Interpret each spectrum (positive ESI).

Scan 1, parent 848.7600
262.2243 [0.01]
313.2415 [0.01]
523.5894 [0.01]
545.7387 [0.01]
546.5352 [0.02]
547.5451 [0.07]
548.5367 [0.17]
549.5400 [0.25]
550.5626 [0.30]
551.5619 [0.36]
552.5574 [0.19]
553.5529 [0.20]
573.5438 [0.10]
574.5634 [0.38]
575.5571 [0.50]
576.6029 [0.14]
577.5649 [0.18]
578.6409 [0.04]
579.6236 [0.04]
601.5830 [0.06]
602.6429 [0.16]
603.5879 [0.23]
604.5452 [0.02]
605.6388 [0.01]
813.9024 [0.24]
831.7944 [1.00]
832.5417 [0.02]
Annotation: Best ion formula, uncertain: C53H100NO6+. The selected precursor is its M+2 isotope peak. RT = 1642 s

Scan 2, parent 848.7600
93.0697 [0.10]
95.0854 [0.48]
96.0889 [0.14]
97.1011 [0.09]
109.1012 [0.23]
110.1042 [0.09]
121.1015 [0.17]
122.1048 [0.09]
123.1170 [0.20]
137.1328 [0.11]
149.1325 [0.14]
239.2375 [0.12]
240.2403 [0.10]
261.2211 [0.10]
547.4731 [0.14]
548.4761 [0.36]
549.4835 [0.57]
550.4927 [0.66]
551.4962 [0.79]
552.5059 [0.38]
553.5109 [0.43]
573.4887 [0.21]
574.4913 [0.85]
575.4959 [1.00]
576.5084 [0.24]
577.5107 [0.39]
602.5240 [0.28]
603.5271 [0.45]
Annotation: Ion formula C53H100NO6+; adduct and structure open. The selected precursor is its M+2 isotope peak. RT = 1641 s

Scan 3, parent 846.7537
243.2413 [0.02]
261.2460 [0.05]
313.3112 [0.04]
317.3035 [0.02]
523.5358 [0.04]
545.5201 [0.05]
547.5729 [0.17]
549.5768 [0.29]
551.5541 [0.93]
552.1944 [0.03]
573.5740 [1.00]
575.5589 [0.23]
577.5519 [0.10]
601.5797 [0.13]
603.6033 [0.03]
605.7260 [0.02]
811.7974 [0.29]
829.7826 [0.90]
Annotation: Best ion formula, uncertain: C53H100NO6+. RT = 1649 s

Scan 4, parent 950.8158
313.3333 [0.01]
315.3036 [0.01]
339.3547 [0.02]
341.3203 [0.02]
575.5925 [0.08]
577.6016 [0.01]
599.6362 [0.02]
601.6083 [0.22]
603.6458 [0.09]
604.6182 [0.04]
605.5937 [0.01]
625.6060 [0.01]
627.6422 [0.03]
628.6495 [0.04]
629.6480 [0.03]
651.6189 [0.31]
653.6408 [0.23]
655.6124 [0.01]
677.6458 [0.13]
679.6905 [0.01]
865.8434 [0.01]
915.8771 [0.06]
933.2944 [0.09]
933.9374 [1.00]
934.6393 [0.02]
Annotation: Ion formula C61H108NO6+; adduct and structure open. A better scan would help confirm this. Some main peaks are unassigned, so the spectrum may be mixed. RT = 1653 s

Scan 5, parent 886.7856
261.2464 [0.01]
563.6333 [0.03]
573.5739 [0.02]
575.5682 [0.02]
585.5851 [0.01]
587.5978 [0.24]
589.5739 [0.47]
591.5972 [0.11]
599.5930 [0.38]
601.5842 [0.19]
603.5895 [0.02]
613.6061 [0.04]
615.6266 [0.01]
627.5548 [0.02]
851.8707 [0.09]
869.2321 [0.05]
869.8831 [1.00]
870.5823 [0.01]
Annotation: Best ion formula, uncertain: C56H104NO6+. RT = 1657 s

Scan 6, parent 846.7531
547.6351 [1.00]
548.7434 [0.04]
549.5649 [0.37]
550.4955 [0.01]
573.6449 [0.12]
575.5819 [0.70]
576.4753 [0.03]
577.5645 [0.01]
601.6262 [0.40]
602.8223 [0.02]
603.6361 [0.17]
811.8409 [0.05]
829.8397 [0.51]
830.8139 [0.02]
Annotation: Ion formula C53H100NO6+; adduct and structure open. A better scan would help confirm this. RT = 1630 s

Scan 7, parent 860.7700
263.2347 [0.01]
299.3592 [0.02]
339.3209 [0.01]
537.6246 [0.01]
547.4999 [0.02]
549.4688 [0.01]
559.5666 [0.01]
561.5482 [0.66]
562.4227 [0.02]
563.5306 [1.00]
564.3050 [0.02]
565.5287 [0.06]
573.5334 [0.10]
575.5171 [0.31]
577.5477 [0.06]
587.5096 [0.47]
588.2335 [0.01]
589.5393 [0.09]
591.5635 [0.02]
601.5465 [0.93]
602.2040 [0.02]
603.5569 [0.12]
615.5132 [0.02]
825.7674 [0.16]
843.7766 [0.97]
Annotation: Best ion formula, uncertain: C54H102NO6+. Likely class: Glycerolipids. (p = 0.84). RT = 1654 s.
Fragment ions: m/z 589.5393 C35H73O6+; m/z 601.5465 C39H71NO3+•; m/z 603.5569 C36H75O6+

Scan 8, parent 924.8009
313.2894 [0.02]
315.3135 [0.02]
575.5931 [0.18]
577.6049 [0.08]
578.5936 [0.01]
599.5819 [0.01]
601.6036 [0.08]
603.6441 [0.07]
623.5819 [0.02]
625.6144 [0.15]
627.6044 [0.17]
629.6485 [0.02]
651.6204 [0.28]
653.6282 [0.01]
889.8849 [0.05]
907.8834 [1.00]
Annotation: Best ion formula, uncertain: C59H106NO6+. Some main peaks are unassigned, so the spectrum may be mixed. RT = 1652 s

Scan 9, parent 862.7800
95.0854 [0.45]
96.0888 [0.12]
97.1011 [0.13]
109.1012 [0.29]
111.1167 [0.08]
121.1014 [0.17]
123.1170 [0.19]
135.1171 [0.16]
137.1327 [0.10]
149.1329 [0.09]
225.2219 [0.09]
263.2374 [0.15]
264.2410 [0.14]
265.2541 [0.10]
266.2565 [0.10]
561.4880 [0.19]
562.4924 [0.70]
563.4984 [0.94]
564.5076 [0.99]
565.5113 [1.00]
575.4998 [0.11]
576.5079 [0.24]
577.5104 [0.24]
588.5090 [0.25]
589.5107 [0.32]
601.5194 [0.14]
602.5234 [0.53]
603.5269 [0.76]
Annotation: Best ion formula, uncertain: C54H102NO6+. The selected precursor is its M+2 isotope peak. RT = 1650 s

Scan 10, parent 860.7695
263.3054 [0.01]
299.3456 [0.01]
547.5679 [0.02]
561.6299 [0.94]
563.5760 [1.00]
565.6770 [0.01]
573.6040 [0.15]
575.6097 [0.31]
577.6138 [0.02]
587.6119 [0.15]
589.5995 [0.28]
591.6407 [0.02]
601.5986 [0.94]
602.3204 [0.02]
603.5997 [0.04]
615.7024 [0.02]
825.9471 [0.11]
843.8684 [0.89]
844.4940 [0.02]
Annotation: Best ion formula, uncertain: C54H102NO6+. A better scan would help confirm this. RT = 1646 s

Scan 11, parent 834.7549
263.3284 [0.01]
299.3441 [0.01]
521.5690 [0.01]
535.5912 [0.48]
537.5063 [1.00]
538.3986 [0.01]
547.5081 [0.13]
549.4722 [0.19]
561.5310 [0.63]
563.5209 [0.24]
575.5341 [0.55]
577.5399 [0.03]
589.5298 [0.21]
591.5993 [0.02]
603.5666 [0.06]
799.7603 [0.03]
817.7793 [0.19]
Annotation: Ion formula C52H100NO6+; adduct and structure open. A better scan would help confirm this. RT = 1645 s

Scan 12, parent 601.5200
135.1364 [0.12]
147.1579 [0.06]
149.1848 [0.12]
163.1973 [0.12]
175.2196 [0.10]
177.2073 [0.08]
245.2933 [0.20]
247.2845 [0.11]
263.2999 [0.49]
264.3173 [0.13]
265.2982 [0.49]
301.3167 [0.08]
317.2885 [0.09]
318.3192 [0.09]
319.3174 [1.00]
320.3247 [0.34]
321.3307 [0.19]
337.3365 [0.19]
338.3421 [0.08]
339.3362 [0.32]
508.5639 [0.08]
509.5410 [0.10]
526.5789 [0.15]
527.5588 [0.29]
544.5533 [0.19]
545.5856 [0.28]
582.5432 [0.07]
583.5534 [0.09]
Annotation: Best ion formula, uncertain: C39H69O4+. A better scan would help confirm this. RT = 1641 s

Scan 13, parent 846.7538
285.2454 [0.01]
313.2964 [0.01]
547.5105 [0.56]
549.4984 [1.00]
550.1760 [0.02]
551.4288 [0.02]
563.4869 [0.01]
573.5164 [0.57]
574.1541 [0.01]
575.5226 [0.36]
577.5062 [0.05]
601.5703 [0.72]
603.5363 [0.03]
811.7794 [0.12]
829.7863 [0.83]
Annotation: Best ion formula, uncertain: C53H100NO6+. RT = 1638 s

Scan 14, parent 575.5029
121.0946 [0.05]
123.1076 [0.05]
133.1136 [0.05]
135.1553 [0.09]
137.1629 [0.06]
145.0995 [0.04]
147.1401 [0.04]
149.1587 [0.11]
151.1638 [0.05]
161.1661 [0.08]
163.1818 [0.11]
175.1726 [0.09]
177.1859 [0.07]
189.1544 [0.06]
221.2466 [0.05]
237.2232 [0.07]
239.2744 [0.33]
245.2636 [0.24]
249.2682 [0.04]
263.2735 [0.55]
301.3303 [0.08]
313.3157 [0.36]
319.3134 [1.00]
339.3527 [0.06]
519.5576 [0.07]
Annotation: Ion formula C37H67O4+; adduct and structure open. A better scan would help confirm this. RT = 1639 s

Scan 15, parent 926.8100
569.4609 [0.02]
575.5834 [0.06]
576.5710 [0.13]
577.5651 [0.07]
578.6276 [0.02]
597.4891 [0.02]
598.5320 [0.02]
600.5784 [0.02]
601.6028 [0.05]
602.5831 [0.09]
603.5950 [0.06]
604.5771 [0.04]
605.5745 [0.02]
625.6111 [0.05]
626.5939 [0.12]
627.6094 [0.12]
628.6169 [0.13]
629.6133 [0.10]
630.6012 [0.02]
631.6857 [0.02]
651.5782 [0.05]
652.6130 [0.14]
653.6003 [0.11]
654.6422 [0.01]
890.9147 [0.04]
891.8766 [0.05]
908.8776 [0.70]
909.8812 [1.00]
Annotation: Ion formula C59H106NO6+; adduct and structure open. The selected precursor is its M+2 isotope peak. RT = 1650 s

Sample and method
Source: Homo sapiens
Instrument: LTQ Velos ETD
Preparation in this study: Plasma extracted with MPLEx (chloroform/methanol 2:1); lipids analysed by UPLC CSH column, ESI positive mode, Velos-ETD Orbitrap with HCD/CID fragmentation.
Method: LC-MS/MS lipidomics, positive mode
Material: blood plasma
Dataset: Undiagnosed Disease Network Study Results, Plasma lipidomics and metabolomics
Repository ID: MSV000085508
